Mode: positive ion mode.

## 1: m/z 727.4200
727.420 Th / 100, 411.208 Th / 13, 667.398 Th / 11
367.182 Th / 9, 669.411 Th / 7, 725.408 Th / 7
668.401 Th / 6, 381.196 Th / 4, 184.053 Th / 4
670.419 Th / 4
Losses from the precursor: C2H4O2 to 667.398. Observed at 7.1 min.

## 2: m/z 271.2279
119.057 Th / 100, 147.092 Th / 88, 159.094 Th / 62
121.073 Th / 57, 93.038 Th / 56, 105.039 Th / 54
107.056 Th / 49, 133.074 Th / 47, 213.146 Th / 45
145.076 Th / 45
No annotation. Observed at 7.1 min.

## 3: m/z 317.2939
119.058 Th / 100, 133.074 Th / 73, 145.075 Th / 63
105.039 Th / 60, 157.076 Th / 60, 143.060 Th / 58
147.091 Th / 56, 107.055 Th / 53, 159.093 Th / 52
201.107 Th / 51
Not annotated. Observed at 7.2 min.

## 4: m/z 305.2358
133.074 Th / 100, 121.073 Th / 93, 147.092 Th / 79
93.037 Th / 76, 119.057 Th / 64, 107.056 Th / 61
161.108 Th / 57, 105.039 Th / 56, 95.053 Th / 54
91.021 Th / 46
Unassigned. Observed at 7.2 min.

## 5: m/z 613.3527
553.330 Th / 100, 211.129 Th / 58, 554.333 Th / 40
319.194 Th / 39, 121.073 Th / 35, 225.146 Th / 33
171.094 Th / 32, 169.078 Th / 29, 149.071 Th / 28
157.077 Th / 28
Losses from the precursor: C2H4O2 to 553.330. Observed at 7.3 min.

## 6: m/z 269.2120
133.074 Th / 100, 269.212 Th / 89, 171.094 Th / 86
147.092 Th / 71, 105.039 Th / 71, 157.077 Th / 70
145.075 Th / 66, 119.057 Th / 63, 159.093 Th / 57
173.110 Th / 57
Not annotated. Observed at 7.3 min.

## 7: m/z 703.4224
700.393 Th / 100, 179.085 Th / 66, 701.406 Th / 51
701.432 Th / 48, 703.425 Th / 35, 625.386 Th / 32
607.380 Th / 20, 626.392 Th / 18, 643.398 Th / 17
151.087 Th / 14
Losses from the precursor: C2H4O2 to 643.398. Fragments with one fitting formula: 151.087 C8H11N2O+. Observed at 7.3 min.

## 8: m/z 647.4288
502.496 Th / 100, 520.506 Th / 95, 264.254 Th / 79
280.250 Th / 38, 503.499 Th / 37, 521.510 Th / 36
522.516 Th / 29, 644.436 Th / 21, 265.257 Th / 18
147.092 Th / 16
Unassigned. Observed at 7.3 min.

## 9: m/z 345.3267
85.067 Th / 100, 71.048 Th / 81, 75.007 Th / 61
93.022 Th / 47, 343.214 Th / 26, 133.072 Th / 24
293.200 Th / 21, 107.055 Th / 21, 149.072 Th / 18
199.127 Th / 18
Fragments with one fitting formula: 75.007 C2H3O3+. Observed at 7.4 min.

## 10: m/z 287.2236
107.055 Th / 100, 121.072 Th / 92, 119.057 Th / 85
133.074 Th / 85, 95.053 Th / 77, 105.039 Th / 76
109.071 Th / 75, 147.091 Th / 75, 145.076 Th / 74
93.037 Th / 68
Fragments with one fitting formula: 145.076 C9H9N2+. Observed at 7.4 min.

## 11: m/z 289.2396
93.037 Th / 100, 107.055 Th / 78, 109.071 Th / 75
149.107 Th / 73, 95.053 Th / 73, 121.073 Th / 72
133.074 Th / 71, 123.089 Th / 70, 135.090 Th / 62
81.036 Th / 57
Fragments with one fitting formula: 149.107 C9H13N2+. Observed at 7.5 min.

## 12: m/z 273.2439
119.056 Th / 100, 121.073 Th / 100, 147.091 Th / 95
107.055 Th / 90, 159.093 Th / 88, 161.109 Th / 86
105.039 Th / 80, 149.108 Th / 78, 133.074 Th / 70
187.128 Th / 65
Unassigned. Observed at 7.6 min.

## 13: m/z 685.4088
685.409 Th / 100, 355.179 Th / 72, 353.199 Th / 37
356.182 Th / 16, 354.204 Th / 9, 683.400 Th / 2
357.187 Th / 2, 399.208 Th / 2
Ion formula C41H58NaO7+; adduct and structure open. Another ion of the same compound would help confirm this. Observed at 7.6 min.

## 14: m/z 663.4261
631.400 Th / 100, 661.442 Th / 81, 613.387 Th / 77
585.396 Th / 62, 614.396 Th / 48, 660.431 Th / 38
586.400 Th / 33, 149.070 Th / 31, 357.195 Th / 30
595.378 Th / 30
C41H59O7+; most likely C41H58O7 as [M+H]+. No structure assigned. Observed at 7.6 min.

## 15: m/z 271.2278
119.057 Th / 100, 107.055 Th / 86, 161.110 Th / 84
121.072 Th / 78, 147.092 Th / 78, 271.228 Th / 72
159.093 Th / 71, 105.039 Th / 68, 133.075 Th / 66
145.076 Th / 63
No annotation. Observed at 7.6 min.

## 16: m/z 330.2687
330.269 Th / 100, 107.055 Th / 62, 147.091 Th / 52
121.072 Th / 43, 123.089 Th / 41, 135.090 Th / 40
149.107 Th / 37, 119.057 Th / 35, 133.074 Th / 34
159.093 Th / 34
Unassigned. Observed at 7.6 min.

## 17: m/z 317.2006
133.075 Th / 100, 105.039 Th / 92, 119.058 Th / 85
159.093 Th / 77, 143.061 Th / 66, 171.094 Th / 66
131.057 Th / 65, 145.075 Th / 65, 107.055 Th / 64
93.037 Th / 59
Fragments with one fitting formula: 143.061 C9H7N2+. Observed at 7.7 min.

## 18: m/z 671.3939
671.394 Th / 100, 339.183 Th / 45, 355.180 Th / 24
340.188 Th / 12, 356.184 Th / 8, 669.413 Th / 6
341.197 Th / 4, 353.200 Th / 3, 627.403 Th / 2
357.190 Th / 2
Ranked ion formulas (unconfirmed): C37H55N2O9+, score 0.09. Observed at 7.8 min.

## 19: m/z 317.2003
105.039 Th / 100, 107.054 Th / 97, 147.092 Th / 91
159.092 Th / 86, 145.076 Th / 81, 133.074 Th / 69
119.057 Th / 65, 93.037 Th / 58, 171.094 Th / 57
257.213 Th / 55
Fragments with one fitting formula: 159.092 C10H11N2+, 145.076 C9H9N2+. Commonly read as 159.092 (tryptophan immonium), though other structures fit. Observed at 8.1 min.

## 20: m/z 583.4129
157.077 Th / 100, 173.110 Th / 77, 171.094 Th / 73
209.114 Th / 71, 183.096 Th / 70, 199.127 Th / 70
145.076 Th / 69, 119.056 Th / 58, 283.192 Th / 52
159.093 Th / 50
Fragments with one fitting formula: 145.076 C9H9N2+. Observed at 8.2 min.

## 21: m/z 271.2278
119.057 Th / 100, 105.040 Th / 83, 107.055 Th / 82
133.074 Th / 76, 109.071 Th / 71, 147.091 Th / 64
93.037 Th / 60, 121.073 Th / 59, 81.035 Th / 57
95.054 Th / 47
Unassigned. Observed at 8.3 min.

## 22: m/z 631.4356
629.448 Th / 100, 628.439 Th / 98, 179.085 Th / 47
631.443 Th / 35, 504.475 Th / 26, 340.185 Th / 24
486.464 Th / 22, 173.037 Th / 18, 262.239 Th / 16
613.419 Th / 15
No annotation. Observed at 8.6 min.

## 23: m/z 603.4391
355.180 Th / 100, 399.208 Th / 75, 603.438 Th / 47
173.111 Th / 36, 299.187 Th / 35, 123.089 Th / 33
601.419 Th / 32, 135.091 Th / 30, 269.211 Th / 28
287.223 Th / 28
Unassigned. Observed at 8.6 min.

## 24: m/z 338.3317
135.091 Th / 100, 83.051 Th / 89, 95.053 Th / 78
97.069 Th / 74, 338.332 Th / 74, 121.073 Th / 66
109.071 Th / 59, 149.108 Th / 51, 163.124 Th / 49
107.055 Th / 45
No confident match or formula. Observed at 8.7 min.

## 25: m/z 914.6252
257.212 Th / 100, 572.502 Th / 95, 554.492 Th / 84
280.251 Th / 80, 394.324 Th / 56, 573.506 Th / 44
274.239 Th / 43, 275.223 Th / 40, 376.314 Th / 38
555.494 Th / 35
No confident match or formula. Observed at 8.7 min.

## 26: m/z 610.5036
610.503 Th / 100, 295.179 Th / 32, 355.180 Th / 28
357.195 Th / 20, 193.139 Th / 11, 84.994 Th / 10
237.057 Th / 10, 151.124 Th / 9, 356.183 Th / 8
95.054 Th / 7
Unassigned. Observed at 8.9 min.

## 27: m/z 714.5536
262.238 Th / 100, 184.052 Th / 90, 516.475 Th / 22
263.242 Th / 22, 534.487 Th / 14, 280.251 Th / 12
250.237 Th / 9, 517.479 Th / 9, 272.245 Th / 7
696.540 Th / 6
Probably HexCer 34:2;O3, C40H75NO9, as [M+H]+. Confidence 0.76. Observed at 9.0 min.
Assigned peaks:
- 696.540: C40H74NO8+ (loss of H2O)
- 534.487: C34H64NO3+ (loss of C6H12O6)
- 262.238: C14H32NO3+
- 184.052: C12H8O2+•

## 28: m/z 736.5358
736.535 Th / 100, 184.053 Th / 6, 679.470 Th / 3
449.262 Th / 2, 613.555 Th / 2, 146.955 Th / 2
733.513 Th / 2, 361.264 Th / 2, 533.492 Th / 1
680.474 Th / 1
Tentative composition C40H75NNaO9+. Another ion of the same compound would help confirm this. Observed at 9.0 min.

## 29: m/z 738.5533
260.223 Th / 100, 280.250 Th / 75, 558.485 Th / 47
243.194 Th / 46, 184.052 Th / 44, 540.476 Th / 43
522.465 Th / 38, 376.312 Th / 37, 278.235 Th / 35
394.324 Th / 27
No confident match or formula. Observed at 9.1 min.

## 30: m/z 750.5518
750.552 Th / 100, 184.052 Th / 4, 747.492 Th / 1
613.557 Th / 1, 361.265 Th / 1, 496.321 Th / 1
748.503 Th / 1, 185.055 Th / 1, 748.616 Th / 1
Tentative composition C41H77NNaO9+. Another ion of the same compound would help confirm this. Observed at 9.2 min.

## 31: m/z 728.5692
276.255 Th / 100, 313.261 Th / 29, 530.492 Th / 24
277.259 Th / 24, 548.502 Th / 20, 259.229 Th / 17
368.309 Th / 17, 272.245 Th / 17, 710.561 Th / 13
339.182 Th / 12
Tentative composition C41H78NO9+. Observed at 9.3 min.

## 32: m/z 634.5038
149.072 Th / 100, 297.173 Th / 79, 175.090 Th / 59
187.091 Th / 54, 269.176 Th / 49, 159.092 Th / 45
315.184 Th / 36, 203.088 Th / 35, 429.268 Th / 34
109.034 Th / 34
Fragments with one fitting formula: 159.092 C10H11N2+. Commonly read as 159.092 (tryptophan immonium), though other structures fit. Observed at 9.3 min.

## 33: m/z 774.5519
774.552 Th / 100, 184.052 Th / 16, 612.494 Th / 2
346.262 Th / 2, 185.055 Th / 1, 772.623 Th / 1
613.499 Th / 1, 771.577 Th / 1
Probably HexCer 37:4;O3, C43H77NO9, as [M+Na]+. A better scan would help confirm this. Confidence 0.78. Observed at 9.4 min.
Assigned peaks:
- 774.552: precursor
- 612.494: C37H67NNaO4+ (loss of C6H10O5)
- 184.052: C12H8O2+•

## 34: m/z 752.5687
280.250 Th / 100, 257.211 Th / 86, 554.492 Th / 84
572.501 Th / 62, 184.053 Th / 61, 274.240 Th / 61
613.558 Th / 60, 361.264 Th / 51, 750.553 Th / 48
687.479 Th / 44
Tentative composition C43H78NO9+. Observed at 9.4 min.

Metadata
Source: Sarcophyton glaucum
Mass spectrometer: maXis
Setting: Wonder Channel
Method: C18 reverse phase, ESI positive, maXis
Strain: S. glaucum clade F
Extract: dichloromethane-methanol (1:1)
Material: soft coral crude extract
Latitude and longitude as deposited: 7.18 N, 134.36 E
Data set: Sarcophyton coral samples from Palau
Keywords: Sarcophyton, cembrane, cembranoid, terpene, diterpene, Palau
